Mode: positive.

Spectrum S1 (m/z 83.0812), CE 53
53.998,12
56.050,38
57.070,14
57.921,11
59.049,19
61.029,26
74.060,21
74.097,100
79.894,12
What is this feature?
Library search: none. No confident formula. The spectrum may be mixed. Retention 421 s.

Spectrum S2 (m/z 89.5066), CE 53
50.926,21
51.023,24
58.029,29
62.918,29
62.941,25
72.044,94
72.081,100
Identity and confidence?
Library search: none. No confident formula. Retention 423 s.

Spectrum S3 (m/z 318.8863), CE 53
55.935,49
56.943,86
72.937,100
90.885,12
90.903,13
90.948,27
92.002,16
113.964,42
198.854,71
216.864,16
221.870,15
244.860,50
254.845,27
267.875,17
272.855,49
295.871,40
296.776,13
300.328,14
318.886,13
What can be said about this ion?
Reads as inorganic or metal-containing ion. Retention 426 s.

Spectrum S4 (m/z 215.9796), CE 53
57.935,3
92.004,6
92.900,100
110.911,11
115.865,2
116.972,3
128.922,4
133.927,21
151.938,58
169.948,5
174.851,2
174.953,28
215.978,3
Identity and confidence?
Reads as inorganic or metal-containing ion. Retention 427 s.

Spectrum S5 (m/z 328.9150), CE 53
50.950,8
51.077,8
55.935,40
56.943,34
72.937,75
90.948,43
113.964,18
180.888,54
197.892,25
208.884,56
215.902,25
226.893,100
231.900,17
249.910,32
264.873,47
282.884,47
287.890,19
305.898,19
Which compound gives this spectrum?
Reads as inorganic or metal-containing ion. Retention 427 s.

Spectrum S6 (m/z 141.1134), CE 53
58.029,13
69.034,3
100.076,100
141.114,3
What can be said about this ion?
Best ion formula, uncertain: C6H13N4+. Retention 427 s.

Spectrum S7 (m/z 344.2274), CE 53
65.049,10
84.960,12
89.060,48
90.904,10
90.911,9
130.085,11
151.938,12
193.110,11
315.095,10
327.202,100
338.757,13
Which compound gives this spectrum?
Tentatively heptaethylene glycol, OCCOCCOCCOCCOCCOCCOCCO (C14H30O8, [M+NH4]+). Retention 430 s.
Assigned peaks: 327.202: C14H31O8+ (NH3 lost) | 89.060: C4H9O2+
Candidates for C14H30O8 [M+NH4]+, with the chance of each: heptaethylene glycol, OCCOCCOCCOCCOCCOCCOCCO 56% | none of these 44%

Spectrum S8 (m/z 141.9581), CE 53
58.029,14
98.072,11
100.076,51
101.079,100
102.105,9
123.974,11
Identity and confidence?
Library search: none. No confident formula. Retention 446 s.

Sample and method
Mass spectrometer: Thermo Q Exactive Orbitrap
This injection: run type: blank
Dataset: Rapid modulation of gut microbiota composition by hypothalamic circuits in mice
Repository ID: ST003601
